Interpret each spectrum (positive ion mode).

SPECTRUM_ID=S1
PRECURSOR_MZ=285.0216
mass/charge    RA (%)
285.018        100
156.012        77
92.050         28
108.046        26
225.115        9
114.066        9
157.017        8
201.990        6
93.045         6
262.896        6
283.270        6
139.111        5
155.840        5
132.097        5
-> [M+H]+ of C10H9ClN4O2S; best candidate, uncertain: Sulfachloropyridazine, Nc1ccc(S(=O)(=O)Nc2ccc(Cl)nn2)cc1. Likely class: Benzene and substituted derivatives. It comes off at 2.1 min.
Chance of each structure for C10H9ClN4O2S [M+H]+: Sulfachloropyridazine, Nc1ccc(S(=O)(=O)Nc2ccc(Cl)nn2)cc1, p=0.55; Sulfaclozine, Nc1ccc(S(=O)(=O)Nc2cncc(Cl)n2)cc1, p=0.04; none of these, p=0.41
Peak assignments: 285.018 C10H10ClN4O2S+ (precursor); 156.012 C6H6NO2S+ loss of C4H4ClN3; 114.066 C4H8N3O+ loss of C6H2ClNOS; 93.045 C5H5N2+ loss of C5H5ClN2O2S; 92.050 C6H6N+ loss of C4H4ClN3O2S

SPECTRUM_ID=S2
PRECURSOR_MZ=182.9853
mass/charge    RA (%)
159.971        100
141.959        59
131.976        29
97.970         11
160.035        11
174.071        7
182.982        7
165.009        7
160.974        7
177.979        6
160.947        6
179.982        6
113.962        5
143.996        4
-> Likely inorganic or metal-containing ion. It comes off at 2.2 min.

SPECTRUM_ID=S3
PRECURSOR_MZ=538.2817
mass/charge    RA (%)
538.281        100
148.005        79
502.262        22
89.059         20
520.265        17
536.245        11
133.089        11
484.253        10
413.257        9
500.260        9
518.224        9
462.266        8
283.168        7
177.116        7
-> C26H45NNaO7S+; most likely C26H45NO7S as [M+Na]+. No structure assigned. Likely class: Steroids and steroid derivatives. It comes off at 2.3 min.
Chance of each structure for C26H45NO7S [M+Na]+: taurohyocholic acid, CC(CCC(=O)NCCS(=O)(=O)O)C1CCC2C3C(O)C(O)C4CC(O)CCC4(C)C3CCC12C, p=0.07; CC(CCC(=O)NCCS(=O)(=O)O)C1CCC2C3C(O)CC4CC(O)CCC4(C)C3(O)CCC12C, p=0.04; CC(CCC(=O)NCCS(=O)(=O)O)C1CCC2C3(O)CCC4CC(O)CCC4(C)C3CC(O)C12C, p=0.03; none of these, p=0.86
Peak assignments: 538.281 C26H45NNaO7S+ (precursor); 148.005 C2H7NNaO3S+

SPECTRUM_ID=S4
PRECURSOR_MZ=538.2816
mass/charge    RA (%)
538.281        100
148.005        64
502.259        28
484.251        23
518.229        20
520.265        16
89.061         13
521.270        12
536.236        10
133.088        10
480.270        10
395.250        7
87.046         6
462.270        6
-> C26H45NNaO7S+; most likely C26H45NO7S as [M+Na]+. No structure assigned. Likely class: Steroids and steroid derivatives. It comes off at 2.3 min.
Chance of each structure for C26H45NO7S [M+Na]+: taurohyocholic acid, CC(CCC(=O)NCCS(=O)(=O)O)C1CCC2C3C(O)C(O)C4CC(O)CCC4(C)C3CCC12C, p=0.08; CC(CCC(=O)NCCS(=O)(=O)O)C1CCC2C3C(O)CC4CC(O)CCC4(C)C3(O)CCC12C, p=0.04; none of these, p=0.88
Peak assignments: 538.281 C26H45NNaO7S+ (precursor); 462.270 C26H40NO4S+ loss of H5NaO3; 148.005 C2H7NNaO3S+

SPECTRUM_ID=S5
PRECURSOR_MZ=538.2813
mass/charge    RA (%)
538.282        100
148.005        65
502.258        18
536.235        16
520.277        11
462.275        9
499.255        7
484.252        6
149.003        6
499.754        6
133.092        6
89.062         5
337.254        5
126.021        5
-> C26H45NNaO7S+; most likely C26H45NO7S as [M+Na]+. No structure assigned. Likely class: Steroids and steroid derivatives. It comes off at 2.3 min.
Chance of each structure for C26H45NO7S [M+Na]+: taurohyocholic acid, CC(CCC(=O)NCCS(=O)(=O)O)C1CCC2C3C(O)C(O)C4CC(O)CCC4(C)C3CCC12C, p=0.30; CC(CCC(=O)NCCS(=O)(=O)O)C1CCC2C3C(O)CC4CC(O)CCC4(C)C3C(O)CC12C, p=0.04; CC(CCC(=O)NCCS(=O)(=O)O)C1CCC2C3CC(O)C4CC(O)CCC4(C)C3CC(O)C12C, p=0.04; none of these, p=0.62
Peak assignments: 538.282 C26H45NNaO7S+ (precursor); 149.003 C6H6NaOS+; 148.005 C2H7NNaO3S+; 126.021 C2H8NO3S+

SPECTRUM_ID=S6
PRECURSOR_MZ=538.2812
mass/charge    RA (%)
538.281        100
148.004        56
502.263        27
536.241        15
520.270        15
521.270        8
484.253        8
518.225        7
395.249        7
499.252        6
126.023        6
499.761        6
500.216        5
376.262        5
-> C26H45NNaO7S+; most likely C26H45NO7S as [M+Na]+. No structure assigned. Likely class: Steroids and steroid derivatives. It comes off at 2.4 min.
Chance of each structure for C26H45NO7S [M+Na]+: taurohyocholic acid, CC(CCC(=O)NCCS(=O)(=O)O)C1CCC2C3C(O)C(O)C4CC(O)CCC4(C)C3CCC12C, p=0.30; CC(CCC(=O)NCCS(=O)(=O)O)C1CCC2C3C(O)CC4CC(O)CCC4(C)C3C(O)CC12C, p=0.04; CC(CCC(=O)NCCS(=O)(=O)O)C1CCC2C3CC(O)C4CC(O)CCC4(C)C3CC(O)C12C, p=0.04; none of these, p=0.62
Peak assignments: 538.281 C26H45NNaO7S+ (precursor); 520.270 C26H43NNaO6S+ loss of H2O; 148.004 C2H7NNaO3S+; 126.023 C2H8NO3S+

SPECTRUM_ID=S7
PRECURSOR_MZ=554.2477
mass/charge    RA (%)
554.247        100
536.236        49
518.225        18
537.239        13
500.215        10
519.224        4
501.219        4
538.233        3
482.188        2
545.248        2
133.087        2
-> Mass differences fit H2O to 536.236, 2 H2O to 518.225, 3 H2O to 500.215. It comes off at 2.4 min.

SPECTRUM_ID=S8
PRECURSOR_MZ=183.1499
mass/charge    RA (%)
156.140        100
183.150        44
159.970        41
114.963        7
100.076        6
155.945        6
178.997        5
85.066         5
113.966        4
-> Composition C10H19N2O+; not identified further. A better scan would help confirm this. Much of the strong signal is not assigned to this ion. It comes off at 2.4 min.

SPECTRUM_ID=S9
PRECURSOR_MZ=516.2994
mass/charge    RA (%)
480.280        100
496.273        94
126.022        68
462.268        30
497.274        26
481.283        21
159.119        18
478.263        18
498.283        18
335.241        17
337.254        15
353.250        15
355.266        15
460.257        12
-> [M+H]+ of C26H45NO7S; probably taurohyocholic acid, CC(CCC(=O)NCCS(=O)(=O)O)C1CCC2C3C(O)C(O)C4CC(O)CCC4(C)C3CCC12C or a near isomer. Likely class: Steroids and steroid derivatives. It comes off at 2.4 min.
Chance of each structure for C26H45NO7S [M+H]+: taurohyocholic acid, CC(CCC(=O)NCCS(=O)(=O)O)C1CCC2C3C(O)C(O)C4CC(O)CCC4(C)C3CCC12C, p=0.13; CC(CCC(=O)NCCS(=O)(=O)O)C1CCC2C3CC(O)C4CC(O)CCC4(C)C3CC(O)C12C, p=0.05; CC(CCC(=O)NCCS(=O)(=O)O)C1CCC2C3(O)CCC4CC(O)CCC4(C)C3CC(O)C12C, p=0.03; none of these, p=0.79
Peak assignments: 480.280 C26H42NO5S+ loss of 2 H2O; 462.268 C26H40NO4S+ loss of 3 H2O; 159.119 C9H19S+; 126.022 C2H8NO3S+

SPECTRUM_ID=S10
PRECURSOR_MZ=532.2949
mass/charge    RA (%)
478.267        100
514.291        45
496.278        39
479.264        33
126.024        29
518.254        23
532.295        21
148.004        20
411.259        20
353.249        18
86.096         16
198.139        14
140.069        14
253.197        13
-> Tentative composition C26H46NO8S+. It comes off at 2.4 min.

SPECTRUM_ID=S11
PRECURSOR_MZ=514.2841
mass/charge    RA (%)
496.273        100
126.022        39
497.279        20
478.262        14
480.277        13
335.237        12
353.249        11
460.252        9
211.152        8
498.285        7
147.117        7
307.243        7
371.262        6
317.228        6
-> C26H44NO7S+; most likely C26H43NO7S as [M+H]+. No structure assigned. Likely class: Steroids and steroid derivatives. It comes off at 2.4 min.
Chance of each structure for C26H43NO7S [M+H]+: CC(CCC(=O)NCCS(=O)(=O)O)C1CCC2C3C(=O)C(O)C4CC(O)CCC4(C)C3CCC12C (in silico), p=0.11; 7-oxo-taurodeoxycholate, CC(CCC(=O)NCCS(=O)(=O)O)C1CCC2C3C(=O)CC4CC(O)CCC4(C)C3CC(O)C12C, p=0.09; none of these, p=0.80
Peak assignments: 496.273 C26H42NO6S+ loss of H2O; 478.262 C26H40NO5S+ loss of 2 H2O; 460.252 C26H38NO4S+ loss of 3 H2O; 371.262 C21H39O3S+ loss of C5H5NO4; 211.152 C13H23S+; 147.117 C11H15+; 126.022 C2H8NO3S+

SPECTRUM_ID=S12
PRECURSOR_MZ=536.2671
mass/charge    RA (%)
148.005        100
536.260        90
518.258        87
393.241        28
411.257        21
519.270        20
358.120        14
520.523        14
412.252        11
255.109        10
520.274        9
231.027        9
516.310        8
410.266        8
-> Mass differences fit H2O to 518.258. Tentative formulas, best first: C28H44NO5P2+, score 0.88. Top candidate: [M+H]+ of C28H43NO5P2. It comes off at 2.4 min.

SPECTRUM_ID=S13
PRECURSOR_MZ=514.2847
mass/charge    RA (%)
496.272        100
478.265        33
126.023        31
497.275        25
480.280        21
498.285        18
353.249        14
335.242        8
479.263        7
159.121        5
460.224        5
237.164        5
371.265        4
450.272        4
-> C26H44NO7S+; most likely C26H43NO7S as [M+H]+. No structure assigned. Likely class: Steroids and steroid derivatives. It comes off at 2.5 min.
Chance of each structure for C26H43NO7S [M+H]+: CC(CCC(=O)NCCS(=O)(=O)O)C1CCC2C3C(=O)C(O)C4CC(O)CCC4(C)C3CCC12C (in silico), p=0.11; 7-oxo-taurodeoxycholate, CC(CCC(=O)NCCS(=O)(=O)O)C1CCC2C3C(=O)CC4CC(O)CCC4(C)C3CC(O)C12C, p=0.09; none of these, p=0.80
Peak assignments: 496.272 C26H42NO6S+ loss of H2O; 478.265 C26H40NO5S+ loss of 2 H2O; 237.164 C18H21+; 159.121 C9H19S+; 126.023 C2H8NO3S+

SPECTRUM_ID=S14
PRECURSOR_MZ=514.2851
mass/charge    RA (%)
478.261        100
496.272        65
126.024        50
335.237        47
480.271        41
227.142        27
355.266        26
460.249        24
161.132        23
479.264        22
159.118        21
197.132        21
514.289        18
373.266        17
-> Tentative composition C26H44NO7S+. Likely class: Steroids and steroid derivatives. It comes off at 2.5 min.
Chance of each structure for C26H43NO7S [M+H]+: 7-oxo-taurodeoxycholate, CC(CCC(=O)NCCS(=O)(=O)O)C1CCC2C3C(=O)CC4CC(O)CCC4(C)C3CC(O)C12C, p=0.20; none of these, p=0.80
Peak assignments: 514.289 C26H44NO7S+ (precursor); 496.272 C26H42NO6S+ loss of H2O; 478.261 C26H40NO5S+ loss of 2 H2O; 355.266 C21H39O2S+ loss of C5H5NO5; 335.237 C24H31O+ loss of C2H13NO6S; 227.142 C16H19O+; 197.132 C15H17+; 161.132 C12H17+; 159.118 C12H15+

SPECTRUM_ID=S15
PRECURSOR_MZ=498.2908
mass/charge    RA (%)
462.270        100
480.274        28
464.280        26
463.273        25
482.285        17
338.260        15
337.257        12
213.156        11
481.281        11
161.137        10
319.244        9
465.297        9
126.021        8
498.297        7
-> Tentatively Taurocholic acid, CC(CCC(=O)NCCS(=O)(=O)O)C1CCC2C3C(O)CC4CC(O)CCC4(C)C3CC(O)C12C or a related isomer (C26H45NO7S, [M+H-H2O]+). Likely class: Steroids and steroid derivatives. It comes off at 2.5 min.
Peak assignments: 480.274 C26H42NO5S+ loss of H2O; 462.270 C26H40NO4S+ loss of 2 H2O; 161.137 C9H21S+; 126.021 C2H8NO3S+

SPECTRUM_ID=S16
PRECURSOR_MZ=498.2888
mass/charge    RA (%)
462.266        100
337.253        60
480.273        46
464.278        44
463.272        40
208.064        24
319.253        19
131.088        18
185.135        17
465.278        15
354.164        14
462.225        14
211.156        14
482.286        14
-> [M+H-H2O]+ of C26H45NO7S; best candidate, uncertain: Taurocholic acid, CC(CCC(=O)NCCS(=O)(=O)O)C1CCC2C3C(O)CC4CC(O)CCC4(C)C3CC(O)C12C. Likely class: Steroids and steroid derivatives. It comes off at 2.5 min.
Chance of each structure for C26H45NO7S [M+H-H2O]+: Taurocholic acid, CC(CCC(=O)NCCS(=O)(=O)O)C1CCC2C3C(O)CC4CC(O)CCC4(C)C3CC(O)C12C, p=0.63; CC(CCC(=O)NCCS(=O)(=O)O)C1CCC2C3(O)CCC4CC(O)CCC4(C)C3CC(O)C12C, p=0.04; none of these, p=0.33
Peak assignments: 462.266 C26H40NO4S+ loss of 2 H2O; 208.064 C7H14NO4S+; 185.135 C11H21S+; 131.088 C7H15S+

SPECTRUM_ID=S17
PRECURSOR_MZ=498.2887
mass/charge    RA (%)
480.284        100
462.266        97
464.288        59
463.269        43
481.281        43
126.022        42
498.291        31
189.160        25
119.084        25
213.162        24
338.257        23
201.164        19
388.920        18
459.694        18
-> Composition C26H44NO6S+; not identified further. It comes off at 2.6 min.

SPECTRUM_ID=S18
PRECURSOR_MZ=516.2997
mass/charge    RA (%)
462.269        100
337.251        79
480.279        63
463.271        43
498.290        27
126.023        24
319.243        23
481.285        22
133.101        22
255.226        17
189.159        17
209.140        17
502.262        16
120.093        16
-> [M+H]+ of C26H45NO7S; probably Taurocholic acid, CC(CCC(=O)NCCS(=O)(=O)O)C1CCC2C3C(O)CC4CC(O)CCC4(C)C3CC(O)C12C or a near isomer. Likely class: Steroids and steroid derivatives. It comes off at 2.6 min.
Chance of each structure for C26H45NO7S [M+H]+: Taurocholic acid, CC(CCC(=O)NCCS(=O)(=O)O)C1CCC2C3C(O)CC4CC(O)CCC4(C)C3CC(O)C12C, p=0.46; CC(CCC(=O)NCCS(=O)(=O)O)C1CCC2C3(O)CCC4CC(O)CCC4(C)C3CC(O)C12C, p=0.09; taurohyocholic acid, CC(CCC(=O)NCCS(=O)(=O)O)C1CCC2C3C(O)C(O)C4CC(O)CCC4(C)C3CCC12C, p=0.05; none of these, p=0.40
Peak assignments: 498.290 C26H44NO6S+ loss of H2O; 480.279 C26H42NO5S+ loss of 2 H2O; 462.269 C26H40NO4S+ loss of 3 H2O; 337.251 C24H33O+ loss of C2H13NO6S; 209.140 C9H21O5+; 133.101 C10H13+; 126.023 C2H8NO3S+

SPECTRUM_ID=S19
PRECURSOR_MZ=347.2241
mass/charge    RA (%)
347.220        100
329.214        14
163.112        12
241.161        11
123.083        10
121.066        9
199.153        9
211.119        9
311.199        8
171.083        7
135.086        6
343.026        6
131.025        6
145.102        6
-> Composition C21H31O4+; not identified further. A better scan would help confirm this. It comes off at 2.6 min.

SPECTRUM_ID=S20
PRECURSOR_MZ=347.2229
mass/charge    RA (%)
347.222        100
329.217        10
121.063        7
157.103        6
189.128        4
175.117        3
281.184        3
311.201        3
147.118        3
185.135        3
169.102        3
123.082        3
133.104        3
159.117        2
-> Composition C21H31O4+; not identified further. It comes off at 2.7 min.

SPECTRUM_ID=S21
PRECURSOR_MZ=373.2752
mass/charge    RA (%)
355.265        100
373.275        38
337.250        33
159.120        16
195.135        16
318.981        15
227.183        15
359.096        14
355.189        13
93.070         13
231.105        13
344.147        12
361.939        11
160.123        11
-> Tentative composition C24H37O3+. It comes off at 2.7 min.
Peak assignments: 373.275 C24H37O3+ (precursor); 355.265 C24H35O2+ loss of H2O; 337.250 C24H33O+ loss of 2 H2O; 93.070 C7H9+

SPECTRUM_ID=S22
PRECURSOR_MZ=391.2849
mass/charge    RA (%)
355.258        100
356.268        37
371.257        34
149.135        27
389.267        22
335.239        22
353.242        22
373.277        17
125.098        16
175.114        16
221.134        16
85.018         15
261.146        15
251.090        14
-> C24H39O4+; most likely C24H38O4 as [M+H]+. No structure assigned. Much of the strong signal is not assigned to this ion. It comes off at 2.8 min.

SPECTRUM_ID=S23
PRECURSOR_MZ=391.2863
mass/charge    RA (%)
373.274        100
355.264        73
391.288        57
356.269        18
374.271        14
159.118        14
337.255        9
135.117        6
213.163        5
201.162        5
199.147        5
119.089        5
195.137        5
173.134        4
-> Tentatively cholic acid, CC(CCC(=O)O)C1CCC2C3C(O)CC4CC(O)CCC4(C)C3CC(O)C12C or a related isomer (C24H40O5, [M+H-H2O]+). Likely class: Steroids and steroid derivatives. It comes off at 2.8 min.
Chance of each structure: 3beta-Hydroxy-11-oxo-5beta-cholan-24-oic Acid, CC(CCC(=O)O)C1CCC2C3CCC4CC(O)CCC4(C)C3C(=O)CC12C as [M+H]+, p=0.06; cholic acid, CC(CCC(=O)O)C1CCC2C3C(O)CC4CC(O)CCC4(C)C3CC(O)C12C as [M+H-H2O]+, p=0.04; 3a,7k-chenodeoxy-cholic-acid, CC(CCC(=O)O)C1CCC2C3C(=O)CC4CC(O)CCC4(C)C3CCC12C as [M+H]+, p=0.04; none of these, p=0.86
Peak assignments: 391.288 C24H39O4+ (precursor); 373.274 C24H37O3+ loss of H2O; 355.264 C24H35O2+ loss of 2 H2O; 337.255 C24H33O+ loss of 3 H2O; 213.163 C16H21+ loss of C8H18O4; 199.147 C15H19+ loss of C9H20O4; 195.137 C12H19O2+ loss of C12H20O2; 173.134 C13H17+; 159.118 C12H15+; 135.117 C10H15+

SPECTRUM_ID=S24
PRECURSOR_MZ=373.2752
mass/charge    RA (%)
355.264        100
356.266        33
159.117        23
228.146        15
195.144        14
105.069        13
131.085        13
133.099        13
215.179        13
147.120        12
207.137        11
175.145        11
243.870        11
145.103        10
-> Mass differences fit H2O to 355.264. Low-mass fragments fit 159.117 C12H15+. It comes off at 2.8 min.

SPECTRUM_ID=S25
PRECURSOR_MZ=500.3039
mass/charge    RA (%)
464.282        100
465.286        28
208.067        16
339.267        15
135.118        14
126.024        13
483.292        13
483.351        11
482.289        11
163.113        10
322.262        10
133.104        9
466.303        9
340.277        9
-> [M+H]+ of C26H45NO6S; probably Taurodeoxycholic acid, CC(CCC(=O)NCCS(=O)(=O)O)C1CCC2C3CCC4CC(O)CCC4(C)C3CC(O)C12C or a near isomer. Likely class: Steroids and steroid derivatives. It comes off at 2.8 min.
Chance of each structure for C26H45NO6S [M+H]+: Taurodeoxycholic acid, CC(CCC(=O)NCCS(=O)(=O)O)C1CCC2C3CCC4CC(O)CCC4(C)C3CC(O)C12C, p=0.21; CC(CCC(=O)NCCS(=O)(=O)O)C1CCC2C3C(O)CC4C(O)CCCC4(C)C3CCC12C, p=0.07; CC(CCC(=O)NCCS(=O)(=O)O)C1CCC2C1C(C)CC1C2C(O)CC2CC(O)CCC21C, p=0.05; Taurochenodeoxycholic acid, CC(CCC(=O)NCCS(=O)(=O)O)C1CCC2C3C(O)CC4CC(O)CCC4(C)C3CCC12C, p=0.04; none of these, p=0.63
Peak assignments: 482.289 C26H44NO5S+ loss of H2O; 464.282 C26H42NO4S+ loss of 2 H2O; 339.267 C24H35O+ loss of C2H11NO5S; 163.113 C11H15O+; 133.104 C7H17S+

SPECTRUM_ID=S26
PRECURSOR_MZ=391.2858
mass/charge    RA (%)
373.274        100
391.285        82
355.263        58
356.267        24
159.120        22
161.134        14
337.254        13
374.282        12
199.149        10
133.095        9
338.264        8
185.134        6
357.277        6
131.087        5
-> Tentatively cholic acid, CC(CCC(=O)O)C1CCC2C3C(O)CC4CC(O)CCC4(C)C3CC(O)C12C or a related isomer (C24H40O5, [M+H-H2O]+). Likely class: Steroids and steroid derivatives. It comes off at 2.8 min.
Chance of each structure: 3beta-Hydroxy-11-oxo-5beta-cholan-24-oic Acid, CC(CCC(=O)O)C1CCC2C3CCC4CC(O)CCC4(C)C3C(=O)CC12C as [M+H]+, p=0.06; cholic acid, CC(CCC(=O)O)C1CCC2C3C(O)CC4CC(O)CCC4(C)C3CC(O)C12C as [M+H-H2O]+, p=0.04; 3a,7k-chenodeoxy-cholic-acid, CC(CCC(=O)O)C1CCC2C3C(=O)CC4CC(O)CCC4(C)C3CCC12C as [M+H]+, p=0.04; none of these, p=0.86
Peak assignments: 391.285 C24H39O4+ (precursor); 373.274 C24H37O3+ loss of H2O; 355.263 C24H35O2+ loss of 2 H2O; 337.254 C24H33O+ loss of 3 H2O; 199.149 C15H19+ loss of C9H20O4; 185.134 C14H17+; 161.134 C12H17+; 131.087 C10H11+

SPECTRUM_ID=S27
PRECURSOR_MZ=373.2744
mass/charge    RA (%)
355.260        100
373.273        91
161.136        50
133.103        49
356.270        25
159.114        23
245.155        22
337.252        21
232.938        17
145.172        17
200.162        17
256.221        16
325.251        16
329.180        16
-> Composition C24H37O3+; not identified further. Much of the strong signal is not assigned to this ion. It comes off at 2.8 min.

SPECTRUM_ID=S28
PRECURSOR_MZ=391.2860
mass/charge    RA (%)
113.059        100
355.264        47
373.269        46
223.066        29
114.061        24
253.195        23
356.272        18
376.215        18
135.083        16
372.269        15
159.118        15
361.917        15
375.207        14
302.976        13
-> C24H39O4+; most likely C24H38O4 as [M+H]+. No structure assigned. Much of the strong signal is not assigned to this ion. It comes off at 3.0 min.

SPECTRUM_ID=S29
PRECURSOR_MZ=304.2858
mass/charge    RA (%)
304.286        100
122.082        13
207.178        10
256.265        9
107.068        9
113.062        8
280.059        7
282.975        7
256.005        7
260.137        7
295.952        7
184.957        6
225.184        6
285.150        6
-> Tentative composition C17H38NO3+. A better scan would help confirm this. It comes off at 3.0 min.

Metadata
Sample origin: Mus musculus
Mass spectrometer: Bruker impact HD (Q-TOF)
Preparation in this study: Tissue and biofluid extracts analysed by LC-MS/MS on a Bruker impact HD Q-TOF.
Material: serum
Time: embryonic day 17.5
Treatment: poly(I:C) (maternal immune stimulation)
Data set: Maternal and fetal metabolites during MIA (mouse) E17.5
Tags: Microbiome, pregnancy, fetomaternal
MassIVE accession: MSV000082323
